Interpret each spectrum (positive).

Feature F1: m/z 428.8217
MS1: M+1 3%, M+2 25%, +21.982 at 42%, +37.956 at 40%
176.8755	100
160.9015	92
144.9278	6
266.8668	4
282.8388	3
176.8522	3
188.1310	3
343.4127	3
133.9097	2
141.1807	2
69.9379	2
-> Reads as inorganic or metal-containing ion. Retention 16.6 min. Collision energy 35.

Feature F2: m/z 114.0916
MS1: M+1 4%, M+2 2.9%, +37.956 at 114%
70.0659	100	C4H8N+
88.0763	81	C4H10NO+
105.9036	41
66.2670	29
-> Tentative composition C6H12NO+. Retention 16.6 min. Collision energy 35.

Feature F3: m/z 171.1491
171.1493	100	precursor
125.1076	72	C7H13N2+
89.0715	54	C3H9N2O+
72.0451	27	C3H6NO+
83.0861	13	C6H11+
154.0862	12
142.0864	6
126.0914	6	C7H12NO+
153.1023	4
114.0920	4	C6H12NO+
108.0811	3	C7H10N+
55.0549	3	C4H7+
69.0900	2
-> Likely formula C9H18N2O ([M+H]+, ion C9H19N2O+). The spectrum may be mixed. Retention 16.6 min. Collision energy 35.

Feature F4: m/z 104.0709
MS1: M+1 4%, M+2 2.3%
86.0604	100	C4H8NO+
104.0707	96	precursor
58.0659	48	C3H8N+
57.0342	24	C3H5O+
82.9489	16
66.9756	16
-> Likely formula C4H9NO2 ([M+H]+, ion C4H10NO2+). Retention 16.8 min. Collision energy 35.
Possible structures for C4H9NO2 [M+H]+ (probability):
3-aminoisobutanoic acid, CC(CN)C(=O)O (0.34)
4-amino-3-hydroxybutan-2-one, CC(=O)C(O)CN (0.05)
other (0.61)

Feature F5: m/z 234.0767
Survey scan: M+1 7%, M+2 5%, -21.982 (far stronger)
144.9931	100	C3H6NaO3S+
173.0819	36
155.0712	21
217.1075	19
112.0737	19	C4H11NNaO+
234.0756	16	precursor
199.0351	10
61.0447	8
-> Tentatively C[N+](C)(CCO)CCCS(=O)(=O)[O-] (C7H17NO4S, [M+Na]+). Retention 16.8 min. Collision energy 35.
Possible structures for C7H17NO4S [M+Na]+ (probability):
C[N+](C)(CCO)CCCS(=O)(=O)[O-] (0.58)
other (0.42)

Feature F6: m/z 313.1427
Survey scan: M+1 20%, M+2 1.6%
91.0547	100	C7H7+
149.0233	42	C8H5O3+
144.9274	9
193.1332	3
91.0785	2
91.0336	2
160.9018	2
-> [M+H]+ of C19H20O4; probably Benzyl butyl phthalate, CCCCOC(=O)c1ccccc1C(=O)OCc1ccccc1 or a near isomer. Likely class: Benzene and substituted derivatives. Retention 16.8 min. Collision energy 35.
Possible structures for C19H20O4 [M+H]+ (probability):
Benzyl butyl phthalate, CCCCOC(=O)c1ccccc1C(=O)OCc1ccccc1 (0.86)
other (0.14)

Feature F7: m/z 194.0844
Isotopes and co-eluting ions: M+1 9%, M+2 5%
194.0844	100	precursor
72.0814	52	C4H10N+
123.0108	32	C3H7O3S+
147.0803	15
135.0441	15
141.0220	6
71.0736	5
58.0659	4	C3H8N+
127.9705	4
151.9513	4
-> Tentative composition C7H16NO3S+. Retention 16.8 min. Collision energy 35.

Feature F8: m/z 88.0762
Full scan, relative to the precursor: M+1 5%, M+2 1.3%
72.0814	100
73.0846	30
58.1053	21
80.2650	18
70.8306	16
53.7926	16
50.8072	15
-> Composition C4H10NO+; not identified further. Some main peaks are unassigned, so the spectrum may be mixed. Retention 16.9 min. Collision energy 35.

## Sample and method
Organism or sample type: Mus musculus
Mass spectrometer: Thermo Q Exactive Orbitrap
Preparation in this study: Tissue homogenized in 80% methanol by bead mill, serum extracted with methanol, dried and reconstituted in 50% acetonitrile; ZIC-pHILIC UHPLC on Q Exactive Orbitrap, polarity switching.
This injection: time: embryonic day 12; treatment: 13C-glucose infusion of dam for 3 hours; genotype: Akita diabetic dam; material: fetal heart; health: diabetic pregnancy (hyperglycemic)
Data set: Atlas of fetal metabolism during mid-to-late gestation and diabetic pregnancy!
